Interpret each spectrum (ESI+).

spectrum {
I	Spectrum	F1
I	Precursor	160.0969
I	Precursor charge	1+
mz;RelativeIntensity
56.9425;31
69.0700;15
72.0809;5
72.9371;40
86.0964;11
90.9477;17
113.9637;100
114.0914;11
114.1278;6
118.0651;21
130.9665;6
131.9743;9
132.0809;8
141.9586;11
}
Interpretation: Ion C7H14NO3+, likely [M+H]+ of C7H13NO3; structure open. Some main peaks are unassigned, so the spectrum may be mixed. Retention time: 114 s.

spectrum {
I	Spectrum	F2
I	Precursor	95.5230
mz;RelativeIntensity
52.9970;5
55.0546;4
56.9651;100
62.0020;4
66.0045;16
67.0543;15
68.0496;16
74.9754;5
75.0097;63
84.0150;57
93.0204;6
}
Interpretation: Unknown. Retention time: 116 s.

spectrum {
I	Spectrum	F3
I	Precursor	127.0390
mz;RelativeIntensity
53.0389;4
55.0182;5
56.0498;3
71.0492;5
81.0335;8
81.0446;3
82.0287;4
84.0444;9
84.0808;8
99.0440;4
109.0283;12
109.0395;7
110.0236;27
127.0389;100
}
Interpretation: Neutral losses: H2O to 109.0283, CO to 99.0440, CH2O2 to 81.0335, C2H2O3 to 53.0389. Fragments with one fitting formula: 109.0283 C6H5O2+, 99.0440 C5H7O2+, 82.0287 C4H4NO+, 81.0446 C4H5N2+, 81.0335 C5H5O+, 71.0492 C4H7O+, 55.0182 C3H3O+, 53.0389 C4H5+. Retention time: 116 s.

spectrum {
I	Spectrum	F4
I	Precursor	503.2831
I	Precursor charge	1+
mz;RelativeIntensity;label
60.0446;17;C2H6NO+
70.0652;93;C4H8N+
72.0808;100;C4H10N+
83.0603;17;C4H7N2+
84.0444;38;C4H6NO+
84.0808;34;C5H10N+
86.0964;59;C5H12N+
110.0713;19;C5H8N3+
129.1023;22;C6H13N2O+
154.0974;21;C7H12N3O+
155.0815;23;C7H11N2O2+
182.0925;16;C8H12N3O2+
205.1184;16;C8H17N2O4+
299.1714;20;C13H23N4O4+
}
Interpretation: Ion formula probably C21H39N6O8+. (p = 0.55). Retention time: 132 s.
Possible structures for C21H38N6O8 [M+H]+ (probability): CC(NC(=O)C(N)CCC(N)=O)C(=O)NC(C(=O)NC(CO)C(=O)NC(C(=O)O)C(C)C)C(C)C (in silico) 0.15; none of these 0.85

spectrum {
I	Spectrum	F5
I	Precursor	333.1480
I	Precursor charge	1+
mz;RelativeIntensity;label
67.0543;12;C5H7+
70.0652;23;C4H8N+
84.0807;13;C5H10N+
86.0058;23;C3H4NS+
86.0964;20;C5H12N+
97.0106;16;C5H5S+
109.1012;13;C8H13+
116.0164;16;C4H6NOS+
137.0961;15;C9H13O+
212.1104;33;C11H18NOS+
230.1205;16;C11H20NO2S+
230.1392;13;C11H20NO4+
298.1108;12;C14H20NO4S+ (H2O + NH3 lost)
333.1476;100;C14H25N2O5S+ (precursor)
}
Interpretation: Ion formula probably C14H25N2O5S+. (p = 0.84). Retention time: 142 s.

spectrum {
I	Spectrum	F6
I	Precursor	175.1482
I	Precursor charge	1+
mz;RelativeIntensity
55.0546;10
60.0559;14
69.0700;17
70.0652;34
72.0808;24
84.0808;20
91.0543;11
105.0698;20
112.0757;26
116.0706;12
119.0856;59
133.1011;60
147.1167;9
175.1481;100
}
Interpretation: Neutral losses: C2H4 to 147.1167, C3H6 to 133.1011, C4H8 to 119.0856. Fragments with one fitting formula: 147.1167 C11H15+, 133.1011 C10H13+, 119.0856 C9H11+, 105.0698 C8H9+, 91.0543 C7H7+, 69.0700 C5H9+, 55.0546 C4H7+. Retention time: 143 s.

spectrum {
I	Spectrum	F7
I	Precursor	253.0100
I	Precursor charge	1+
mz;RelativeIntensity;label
58.9953;5;C2H3S+
70.0652;3;
164.0164;5;C8H6NOS+ (C2H3NOS lost)
177.0117;100;C8H5N2OS+ (C2H4OS lost)
207.9885;14;C9H6NOS2+ (CH3NO lost)
225.0150;11;C9H9N2OS2+ (CO lost)
235.9835;11;C10H6NO2S2+ (NH3 lost)
253.0099;52;C10H9N2O2S2+ (precursor)
}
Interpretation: [M+H]+ of C10H8N2O2S2; best candidate, uncertain: Oc1ccc2nc(C3=NC(O)CS3)sc2c1. (p = 0.63). Retention time: 143 s.
Possible structures for C10H8N2O2S2 [M+H]+ (probability): Oc1ccc2nc(C3=NC(O)CS3)sc2c1 0.63; Oc1cccc2sc(C3=NC(O)CS3)nc12 (in silico) 0.03; none of these 0.34

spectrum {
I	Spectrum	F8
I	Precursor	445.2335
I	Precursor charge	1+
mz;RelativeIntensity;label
70.0652;40;C4H8N+
72.0808;94;C4H10N+
84.0444;12;C4H6NO+
84.0808;19;C5H10N+
86.0964;74;C5H12N+
102.0551;6;C4H8NO2+
110.0714;10;
120.0808;9;C8H10N+
129.1023;8;C6H13N2O+
137.0598;100;C8H9O2+
179.0703;16;C10H11O3+
250.1438;59;C14H20NO3+
267.1704;47;C14H23N2O3+
445.2328;37;C24H33N2O6+ (precursor)
}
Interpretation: [M+H]+ of C24H32N2O6; best candidate, uncertain: JBIR-94, COc1cc(CCC(=O)NCCCCNC(=O)CCc2ccc(O)c(OC)c2)ccc1O. Class: Phenols. (p = 0.61). Retention time: 145 s.
Possible structures for C24H32N2O6 [M+H]+ (probability): JBIR-94, COc1cc(CCC(=O)NCCCCNC(=O)CCc2ccc(O)c(OC)c2)ccc1O 0.61; COc1ccc(CCC(=O)NCCCCNC(=O)CCc2ccc(OC)c(O)c2)cc1O (in silico) 0.03; none of these 0.36

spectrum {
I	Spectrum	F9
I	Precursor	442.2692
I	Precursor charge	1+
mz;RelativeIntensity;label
70.0652;26;C4H8N+
72.0808;81;C4H10N+
86.0964;16;C5H12N+
107.0491;80;C7H7O+
117.0334;24;C8H5O+
145.0283;61;C9H5O2+
146.0317;35;
177.0546;92;C10H9O3+
178.0579;65;
205.1336;20;C12H17N2O+
206.1175;100;C12H16NO2+
265.1547;19;C14H21N2O3+
266.1580;27;
442.2693;95;C25H36N3O4+ (precursor)
}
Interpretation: Ion formula probably C25H36N3O4+. (p = 0.78). Retention time: 147 s.

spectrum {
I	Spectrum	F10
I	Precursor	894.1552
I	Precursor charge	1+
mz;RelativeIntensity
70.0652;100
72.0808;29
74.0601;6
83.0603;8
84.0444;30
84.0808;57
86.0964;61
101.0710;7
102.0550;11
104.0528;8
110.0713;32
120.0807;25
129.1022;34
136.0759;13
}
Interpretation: Fragments with one fitting formula: 136.0759 C8H10NO+, 129.1022 C6H13N2O+, 120.0807 C8H10N+, 110.0713 C5H8N3+, 102.0550 C4H8NO2+, 101.0710 C4H9N2O+, 86.0964 C5H12N+, 84.0808 C5H10N+, 84.0444 C4H6NO+, 83.0603 C4H7N2+, 74.0601 C3H8NO+, 72.0808 C4H10N+, 70.0652 C4H8N+. Retention time: 148 s.

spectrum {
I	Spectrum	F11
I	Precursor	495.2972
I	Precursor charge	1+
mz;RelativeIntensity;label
56.0498;14;C3H6N+
70.0652;61;C4H8N+
72.0808;32;C4H10N+
84.0444;16;C4H6NO+
84.0808;68;C5H10N+
86.0964;65;C5H12N+
100.0758;26;C5H10NO+
110.0712;16;C5H8N3+
112.1120;32;C7H14N+
120.0807;48;C8H10N+
129.1021;20;C6H13N2O+
155.1178;20;C8H15N2O+
225.0910;30;C15H13O2+
495.2979;100;C28H39N4O4+ (precursor)
}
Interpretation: Ion C28H39N4O4+, likely [M+H]+ of C28H38N4O4; structure open. (p = 0.79). Retention time: 148 s.
Possible structures for C28H38N4O4 [M+H]+ (probability): O=C1CC2NCCCNCCCCN(CCCN1)C(=O)CCc1ccc(O)c(c1)Oc1ccc2cc1 (in silico) 0.17; none of these 0.83

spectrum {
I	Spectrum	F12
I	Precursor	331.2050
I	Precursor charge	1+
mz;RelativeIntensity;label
55.0545;17;C4H7+
67.0543;19;C5H7+
70.0652;33;C4H8N+
72.0808;28;C4H10N+
81.0700;19;C6H9+
84.0808;22;C5H10N+
86.0964;30;C5H12N+
93.0700;15;C7H9+
95.0854;25;C7H11+
110.0714;19;
210.1852;54;C13H24NO+
268.1736;18;C15H26NOS+ (CH5NO2 lost)
314.1779;17;C16H28NO3S+ (NH3 lost)
331.2048;100;C16H31N2O3S+ (precursor)
}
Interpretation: Ion C16H31N2O3S+, likely [M+H]+ of C16H30N2O3S; structure open. This scan alone may not settle the call. (p = 0.77). Retention time: 148 s.

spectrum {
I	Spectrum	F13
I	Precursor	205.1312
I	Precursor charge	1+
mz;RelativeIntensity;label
72.0808;6;C4H10N+
91.0542;5;C7H7+
102.0373;5;
105.0700;4;C8H9+
113.9638;15;
118.0652;9;C8H8N+ (C2H10NNaO lost)
120.0809;6;C8H10N+ (C2H8NNaO lost)
144.0812;4;
145.1011;5;
146.0601;18;
164.0166;7;
178.1203;53;C9H17NNaO+ (HCN lost)
188.0697;19;
205.1317;100;C10H18N2NaO+ (precursor)
}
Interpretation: Ion formula probably C10H18N2NaO+. (p = 0.77). Retention time: 152 s.

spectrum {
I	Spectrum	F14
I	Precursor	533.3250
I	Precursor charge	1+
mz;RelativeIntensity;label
70.0652;33;C4H8N+
72.0807;12;C4H10N+
81.0699;11;C6H9+
84.0809;12;C5H10N+
86.0964;26;C5H12N+
95.0853;11;C7H11+
119.0857;11;C9H11+
120.0810;17;C8H10N+
126.0220;100;C2H8NO3S+
147.1169;11;C11H15+
159.1167;15;C12H15+
337.2519;16;
462.2668;39;C26H40NO4S+ (H9NO3 lost)
480.2775;60;C26H42NO5S+ (2 H2O + NH3 lost)
}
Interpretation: Tentatively taurohyocholic acid, CC(CCC(=O)NCCS(=O)(=O)O)C1CCC2C3C(O)C(O)C4CC(O)CCC4(C)C3CCC12C or a related isomer (C26H45NO7S, [M+NH4]+). (p = 0.58). Retention time: 153 s.
Possible structures for C26H45NO7S [M+NH4]+ (probability): CC(CCC(=O)NCCS(=O)(=O)O)C1CCC2C3(O)CCC4CC(O)CCC4(C)C3CC(O)C12C 0.13; CC1CC(O)CC2CC(O)C3C(CC(O)C4(C)C(C(C)CCC(=O)NCCS(=O)(=O)O)CCC34)C12 0.05; taurohyocholic acid, CC(CCC(=O)NCCS(=O)(=O)O)C1CCC2C3C(O)C(O)C4CC(O)CCC4(C)C3CCC12C 0.04; CC(CCC(=O)NCCS(=O)(=O)O)C1CCC2(O)C3C(O)CC4CC(O)CCC4(C)C3CCC12C 0.03; none of these 0.75

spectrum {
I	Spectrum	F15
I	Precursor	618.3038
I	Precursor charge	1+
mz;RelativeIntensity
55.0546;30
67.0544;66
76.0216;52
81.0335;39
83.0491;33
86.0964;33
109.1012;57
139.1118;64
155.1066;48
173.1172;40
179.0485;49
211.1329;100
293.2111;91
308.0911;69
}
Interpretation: Fragments with one fitting formula: 173.1172 C9H17O3+, 155.1066 C9H15O2+, 139.1118 C9H15O+, 109.1012 C8H13+, 86.0964 C5H12N+, 83.0491 C5H7O+, 81.0335 C5H5O+, 67.0544 C5H7+, 55.0546 C4H7+. Retention time: 154 s.

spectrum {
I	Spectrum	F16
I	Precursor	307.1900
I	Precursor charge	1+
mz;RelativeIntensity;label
57.0702;4;C4H9+
67.0544;7;C5H7+
81.0698;7;C6H9+
93.0700;4;C7H9+
95.0856;11;C7H11+
105.0698;4;C8H9+
123.0804;10;C8H11O+
147.0441;6;C9H7O2+
151.0754;100;C9H11O2+
177.0907;4;C11H13O2+
191.1066;15;C12H15O2+
203.1067;5;C13H15O2+
271.1698;7;C18H23O2+ (2 H2O lost)
289.1794;8;C18H25O3+ (H2O lost)
}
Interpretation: [M+H]+ of C18H26O4; best candidate, uncertain: 5'-Carboxy-gamma-chromanol, Cc1c(O)cc2c(c1C)OC(C)(CCCC(C)C(=O)O)CC2. (p = 0.64). Retention time: 156 s.
Possible structures for C18H26O4 [M+H]+ (probability): 5'-Carboxy-gamma-chromanol, Cc1c(O)cc2c(c1C)OC(C)(CCCC(C)C(=O)O)CC2 0.64; none of these 0.36

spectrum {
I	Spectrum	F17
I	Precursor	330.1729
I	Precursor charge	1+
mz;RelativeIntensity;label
56.0498;9;C3H6N+
58.9953;8;C2H3S+
67.0544;12;C5H7+
79.0543;8;C6H7+
81.0700;14;C6H9+
86.0059;9;C3H4NS+
88.0393;8;C3H6NO2+
91.0543;10;C7H7+
93.0699;11;C7H9+
132.0115;10;C4H6NO2S+
133.1012;8;C10H13+
208.1698;13;C13H22NO+
225.1309;17;C13H21OS+
330.1735;100;C16H28NO4S+ (precursor)
}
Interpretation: Composition C16H28NO4S+; not identified further. This scan alone may not settle the call. (p = 0.93). Retention time: 157 s.

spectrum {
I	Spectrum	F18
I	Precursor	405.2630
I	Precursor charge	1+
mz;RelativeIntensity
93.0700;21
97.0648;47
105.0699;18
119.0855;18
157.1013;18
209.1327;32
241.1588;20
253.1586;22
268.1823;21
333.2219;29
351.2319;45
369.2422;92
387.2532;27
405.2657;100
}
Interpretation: Neutral losses: H2O to 387.2532, 2 H2O to 369.2422, 3 H2O to 351.2319. Fragments with one fitting formula: 157.1013 C12H13+, 119.0855 C9H11+, 105.0699 C8H9+, 97.0648 C6H9O+, 93.0700 C7H9+. Retention time: 157 s.

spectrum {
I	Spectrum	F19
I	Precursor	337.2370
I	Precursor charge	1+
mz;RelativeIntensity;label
67.0544;41;C5H7+
81.0699;49;C6H9+
93.0699;43;C7H9+
95.0855;38;C7H11+
105.0699;40;C8H9+
119.0855;33;C9H11+
131.0856;33;C10H11+
145.1012;35;C11H13+
159.1168;41;C12H15+
177.0546;54;C10H9O3+
209.1326;100;
227.1432;40;
301.2159;53;C20H29O2+ (2 H2O lost)
319.2438;82;
}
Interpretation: Composition C20H33O4+; not identified further. (p = 1.00). Retention time: 157 s.
Possible structures (probability): dinoprost, CCCCCC(O)C=CC1C(O)CC(O)C1CC=CCCCC(=O)O as [M+H-H2O]+ 0.14; PGB1, CCCCCC(O)C=CC1=C(CCCCCCC(=O)O)C(=O)CC1 as [M+H]+ 0.03; none of these 0.83

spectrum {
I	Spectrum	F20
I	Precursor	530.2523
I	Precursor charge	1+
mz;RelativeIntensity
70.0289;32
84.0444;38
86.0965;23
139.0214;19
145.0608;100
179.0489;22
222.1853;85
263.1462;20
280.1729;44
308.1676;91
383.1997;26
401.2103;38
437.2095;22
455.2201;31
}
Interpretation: Neutral losses: C2H5NO2 to 455.2201, C5H7NO3 to 401.2103. Fragments with one fitting formula: 145.0608 C5H9N2O3+, 86.0965 C5H12N+, 84.0444 C4H6NO+, 70.0289 C3H4NO+. Candidate ion formulas, none certain: C24H40N3O8S+ (96% of fragment height). Retention time: 160 s.

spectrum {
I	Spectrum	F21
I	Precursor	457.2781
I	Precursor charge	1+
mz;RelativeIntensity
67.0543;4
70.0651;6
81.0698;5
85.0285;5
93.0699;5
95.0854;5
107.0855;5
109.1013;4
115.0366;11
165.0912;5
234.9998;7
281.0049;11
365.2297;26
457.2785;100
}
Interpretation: Fragments with one fitting formula: 165.0912 C10H13O2+, 109.1013 C8H13+, 107.0855 C8H11+, 95.0854 C7H11+, 93.0699 C7H9+, 85.0285 C4H5O2+, 81.0698 C6H9+, 70.0651 C4H8N+, 67.0543 C5H7+. Retention time: 160 s.

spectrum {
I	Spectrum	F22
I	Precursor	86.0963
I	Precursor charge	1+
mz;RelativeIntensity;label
53.0026;2;
56.0498;1;C3H6N+ (C2H6 lost)
57.0577;4;
58.0654;3;C3H8N+ (C2H4 lost)
68.0495;1;
69.0336;5;
69.0700;19;C5H9+ (NH3 lost)
86.0964;100;C5H12N+ (precursor)
}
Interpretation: Ion C5H12N+, likely [M+H]+ of C5H11N; structure open. (p = 0.80). Retention time: 161 s.
Possible structures for C5H11N [M+H]+ (probability): pentan-2-imine, CCCC(C)=N 0.05; Piperidine, C1CCNCC1 0.05; none of these 0.90

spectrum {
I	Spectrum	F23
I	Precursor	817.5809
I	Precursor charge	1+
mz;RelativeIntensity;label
81.0696;20;C6H9+
93.0696;17;C7H9+
95.0852;20;C7H11+
105.0695;25;C8H9+
107.0851;23;C8H11+
119.0851;23;C9H11+
131.0851;14;C10H11+
133.1007;18;C10H13+
145.1006;25;C11H13+
147.1162;15;C11H15+
159.1162;20;C12H15+
213.1629;16;C16H21+
355.2615;100;
373.2719;62;
}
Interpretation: Composition C48H81O10+; not identified further. Class: Steroids and steroid derivatives. (p = 1.00). Retention time: 162 s.
Possible structures for C24H40O5 [2M+H]+ (probability): cholic acid, CC(CCC(=O)O)C1CCC2C3C(O)CC4CC(O)CCC4(C)C3CC(O)C12C 0.30; none of these 0.70

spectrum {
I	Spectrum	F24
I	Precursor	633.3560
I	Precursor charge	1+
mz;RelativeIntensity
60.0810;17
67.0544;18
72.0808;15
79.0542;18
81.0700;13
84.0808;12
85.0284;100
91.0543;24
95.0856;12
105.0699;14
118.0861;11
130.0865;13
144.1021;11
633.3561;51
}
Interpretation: Fragments with one fitting formula: 144.1021 C7H14NO2+, 130.0865 C6H12NO2+, 118.0861 C5H12NO2+, 105.0699 C8H9+, 95.0856 C7H11+, 91.0543 C7H7+, 85.0284 C4H5O2+, 84.0808 C5H10N+, 81.0700 C6H9+, 79.0542 C6H7+, 72.0808 C4H10N+, 67.0544 C5H7+, 60.0810 C3H10N+. Candidate ion formulas, none certain: C34H53N2O7S+ (100% of fragment height). Retention time: 167 s.

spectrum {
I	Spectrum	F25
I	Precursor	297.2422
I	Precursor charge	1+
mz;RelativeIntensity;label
55.0546;32;C4H7+
67.0544;85;C5H7+
69.0700;34;C5H9+
79.0542;28;C6H7+
81.0699;98;C6H9+
83.0855;23;C6H11+
93.0699;38;C7H9+
95.0855;97;C7H11+
107.0856;25;C8H11+
109.1012;43;C8H13+
121.1012;25;C9H13+
261.2216;26;C18H29O+ (2 H2O lost)
279.2320;100;C18H31O2+ (H2O lost)
297.2437;25;C18H33O3+ (precursor)
}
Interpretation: Tentatively the lipid FA 18:1;O2 (C18H34O4, [M+H-H2O]+). (p = 0.55). Retention time: 168 s.

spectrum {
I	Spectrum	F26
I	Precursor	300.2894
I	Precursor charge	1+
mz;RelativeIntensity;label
55.0559;6;
56.0511;7;
57.0683;5;
57.0715;9;
62.0617;5;
67.0558;8;
69.0715;7;
81.0715;7;
93.0716;5;
95.0872;7;
244.2637;11;C15H34NO+ (C3H4O lost)
252.2687;9;C17H34N+ (CH4O2 lost)
264.2687;5;C18H34N+ (2 H2O lost)
282.2791;100;C18H36NO+ (H2O lost)
}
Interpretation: Ion C18H38NO2+, likely [M+H]+ of C18H37NO2; structure open. (p = 0.84). Retention time: 170 s.

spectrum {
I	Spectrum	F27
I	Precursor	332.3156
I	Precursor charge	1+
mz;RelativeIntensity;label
56.0498;11;C3H6N+
57.0702;12;C4H9+
58.0655;6;C3H8N+
70.0652;3;C4H8N+
71.0856;6;C5H11+
74.0601;11;C3H8NO+
85.1011;3;C6H13+
88.0757;25;C4H10NO+
118.0862;5;C5H12NO2+
122.0812;12;C4H12NO3+
270.2795;5;C17H36NO+ (C2H6O2 lost)
284.2947;18;C18H38NO+ (CH4O2 lost)
314.0845;5;
332.3160;100;C19H42NO3+ (precursor)
}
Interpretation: Composition C19H42NO3+; not identified further. Class: Organonitrogen compounds. This scan alone may not settle the call. (p = 0.96). Retention time: 170 s.

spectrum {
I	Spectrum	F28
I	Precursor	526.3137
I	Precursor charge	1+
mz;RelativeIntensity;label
57.0702;34;C4H9+
60.0447;17;C2H6NO+
67.0544;11;C5H7+
71.0856;20;C5H11+
81.0699;14;C6H9+
85.1012;12;C6H13+
88.0393;76;C3H6NO2+
95.0855;17;C7H11+
98.9842;43;H4O4P+
106.0499;34;C3H8NO3+
155.0104;27;C3H8O5P+
341.3049;100;C21H41O3+
385.2735;12;
421.2713;21;C21H42O6P+
}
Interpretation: Tentatively the lipid LPS 18:0 (C24H48NO9P, [M+H]+). (p = 0.69). Retention time: 177 s.

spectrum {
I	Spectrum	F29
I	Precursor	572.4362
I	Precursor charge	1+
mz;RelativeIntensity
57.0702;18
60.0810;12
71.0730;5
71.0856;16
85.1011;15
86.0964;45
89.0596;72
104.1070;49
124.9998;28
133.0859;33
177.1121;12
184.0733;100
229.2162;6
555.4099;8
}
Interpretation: Fragments with one fitting formula: 133.0859 C6H13O3+, 104.1070 C5H14NO+, 89.0596 C4H9O2+, 86.0964 C5H12N+, 85.1011 C6H13+, 71.0856 C5H11+, 60.0810 C3H10N+, 57.0702 C4H9+. Retention time: 179 s.

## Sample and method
Source: Mus musculus
MS platform: Q Exactive
Preparation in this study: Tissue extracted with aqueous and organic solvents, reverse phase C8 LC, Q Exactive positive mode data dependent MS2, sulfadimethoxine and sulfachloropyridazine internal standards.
Material: small intestine tissue
Health: Chagas disease
Method: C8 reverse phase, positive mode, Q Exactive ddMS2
Setting: ileum
Time: 12 days post infection
Treatment: Trypanosoma cruzi infection
Distance from anus: 10 cm
Study: Mice GIMap Small-Intestine Positive
Accession: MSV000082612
